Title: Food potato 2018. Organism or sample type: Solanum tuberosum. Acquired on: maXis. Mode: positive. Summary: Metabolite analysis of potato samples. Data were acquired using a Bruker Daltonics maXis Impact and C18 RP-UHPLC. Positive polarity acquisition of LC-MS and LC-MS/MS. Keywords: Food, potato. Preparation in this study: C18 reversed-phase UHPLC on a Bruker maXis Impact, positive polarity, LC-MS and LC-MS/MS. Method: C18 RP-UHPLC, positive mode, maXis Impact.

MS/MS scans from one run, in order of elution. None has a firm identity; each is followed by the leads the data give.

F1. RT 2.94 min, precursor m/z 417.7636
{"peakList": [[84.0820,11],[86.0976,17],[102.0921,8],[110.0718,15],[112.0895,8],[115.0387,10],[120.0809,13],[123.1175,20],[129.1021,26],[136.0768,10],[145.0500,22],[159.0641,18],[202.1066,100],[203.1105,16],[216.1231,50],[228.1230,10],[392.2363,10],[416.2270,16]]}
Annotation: By mass alone: 145.0500 C6H9O4+, 123.1175 C9H15+, 115.0387 C5H7O3+, 102.0921 C5H12NO+. No formula scored well. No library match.

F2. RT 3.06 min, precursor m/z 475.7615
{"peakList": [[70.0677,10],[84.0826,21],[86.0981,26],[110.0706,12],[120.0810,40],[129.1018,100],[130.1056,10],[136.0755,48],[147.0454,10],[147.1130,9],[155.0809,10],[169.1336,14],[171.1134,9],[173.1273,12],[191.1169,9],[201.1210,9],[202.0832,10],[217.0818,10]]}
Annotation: By mass alone: 171.1134 C8H15N2O2+, 147.1130 C6H15N2O2+. No formula scored well. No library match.

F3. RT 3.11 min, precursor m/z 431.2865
{"peakList": [[72.0817,17,"C4H10N+"],[84.0814,30,"C5H10N+"],[86.0986,22],[110.0713,24,"C5H8N3+"],[115.0490,14],[120.0816,51],[129.1021,100],[136.0763,95,"C8H10NO+"],[157.0629,13,"C9H7N3+•"],[173.1273,59],[175.0899,13],[177.0555,14,"C10H9O3+"],[183.1112,21],[201.1236,22,"C9H17N2O3+"],[231.1687,15],[237.1357,27,"C11H17N4O2+"],[254.1598,18,"C10H24NO6+"],[385.2542,14]]}
Annotation: Ion C20H39N4O6+, likely [M+H]+ of C20H38N4O6; structure open. This scan alone may not settle the call.

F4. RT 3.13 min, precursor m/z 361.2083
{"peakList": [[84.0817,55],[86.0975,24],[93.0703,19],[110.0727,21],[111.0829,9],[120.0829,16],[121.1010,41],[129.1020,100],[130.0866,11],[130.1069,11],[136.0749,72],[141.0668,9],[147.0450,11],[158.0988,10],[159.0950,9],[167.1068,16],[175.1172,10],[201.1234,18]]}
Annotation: By mass alone: 130.0866 C6H12NO2+, 121.1010 C9H13+, 93.0703 C7H9+. No formula scored well. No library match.

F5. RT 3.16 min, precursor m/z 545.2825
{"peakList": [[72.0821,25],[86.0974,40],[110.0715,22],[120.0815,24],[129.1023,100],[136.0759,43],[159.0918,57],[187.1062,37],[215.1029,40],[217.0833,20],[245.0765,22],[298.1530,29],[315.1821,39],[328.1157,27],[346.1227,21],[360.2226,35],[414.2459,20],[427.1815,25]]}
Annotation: By mass alone: 159.0918 C10H11N2+, 136.0759 C8H10NO+, 110.0715 C5H8N3+. No formula scored well. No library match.

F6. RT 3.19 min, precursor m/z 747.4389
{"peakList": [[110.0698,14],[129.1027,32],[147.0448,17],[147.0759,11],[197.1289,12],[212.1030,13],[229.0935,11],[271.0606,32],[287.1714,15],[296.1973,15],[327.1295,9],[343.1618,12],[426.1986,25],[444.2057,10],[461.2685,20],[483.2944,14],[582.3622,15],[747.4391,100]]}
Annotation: No formula scored well. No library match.

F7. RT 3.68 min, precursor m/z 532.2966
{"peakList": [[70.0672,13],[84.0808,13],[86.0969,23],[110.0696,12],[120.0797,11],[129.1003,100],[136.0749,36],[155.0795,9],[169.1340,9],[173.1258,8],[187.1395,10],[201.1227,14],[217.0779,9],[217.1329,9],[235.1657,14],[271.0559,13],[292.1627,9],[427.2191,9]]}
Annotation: By mass alone: 169.1340 C9H17N2O+, 86.0969 C5H12N+, 84.0808 C5H10N+. No formula scored well. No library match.

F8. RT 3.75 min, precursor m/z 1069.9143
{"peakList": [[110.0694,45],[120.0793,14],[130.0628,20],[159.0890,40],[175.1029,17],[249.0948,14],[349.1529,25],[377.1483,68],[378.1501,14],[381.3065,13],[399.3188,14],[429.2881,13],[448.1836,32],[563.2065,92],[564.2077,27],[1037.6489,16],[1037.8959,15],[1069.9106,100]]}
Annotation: No formula scored well. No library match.

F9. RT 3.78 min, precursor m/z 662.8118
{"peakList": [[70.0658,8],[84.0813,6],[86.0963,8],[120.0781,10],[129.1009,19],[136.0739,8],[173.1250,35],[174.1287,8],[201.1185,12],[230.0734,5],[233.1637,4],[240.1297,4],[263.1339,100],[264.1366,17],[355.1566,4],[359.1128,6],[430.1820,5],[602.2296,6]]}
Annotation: By mass alone: 86.0963 C5H12N+, 84.0813 C5H10N+, 70.0658 C4H8N+. No formula scored well. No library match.

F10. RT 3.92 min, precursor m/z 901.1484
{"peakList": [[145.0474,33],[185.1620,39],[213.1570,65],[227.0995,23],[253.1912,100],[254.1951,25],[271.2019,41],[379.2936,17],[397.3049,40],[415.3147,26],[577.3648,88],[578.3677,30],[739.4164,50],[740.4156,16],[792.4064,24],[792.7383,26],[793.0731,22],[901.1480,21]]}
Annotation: No formula scored well. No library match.

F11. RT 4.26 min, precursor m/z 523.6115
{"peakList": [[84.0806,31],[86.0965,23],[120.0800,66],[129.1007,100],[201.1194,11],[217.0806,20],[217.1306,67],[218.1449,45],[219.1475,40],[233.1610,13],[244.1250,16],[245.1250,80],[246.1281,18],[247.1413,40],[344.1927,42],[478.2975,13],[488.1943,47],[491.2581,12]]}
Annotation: By mass alone: 86.0965 C5H12N+, 84.0806 C5H10N+. No formula scored well. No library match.

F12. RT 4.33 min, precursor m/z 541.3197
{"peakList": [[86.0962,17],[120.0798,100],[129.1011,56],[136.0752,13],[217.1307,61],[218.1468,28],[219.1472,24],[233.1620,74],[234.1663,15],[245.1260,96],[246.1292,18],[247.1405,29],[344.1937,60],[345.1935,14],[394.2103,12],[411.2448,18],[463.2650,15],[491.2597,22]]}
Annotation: By mass alone: 86.0962 C5H12N+. No formula scored well. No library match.

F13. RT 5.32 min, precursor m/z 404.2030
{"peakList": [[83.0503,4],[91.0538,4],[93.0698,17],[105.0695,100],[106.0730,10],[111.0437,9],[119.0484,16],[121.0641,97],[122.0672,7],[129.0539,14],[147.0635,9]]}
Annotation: By mass alone: 105.0695 C8H9+, 93.0698 C7H9+. Candidate ion formulas, none certain: C17H30N3O8+, score 0.22. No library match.
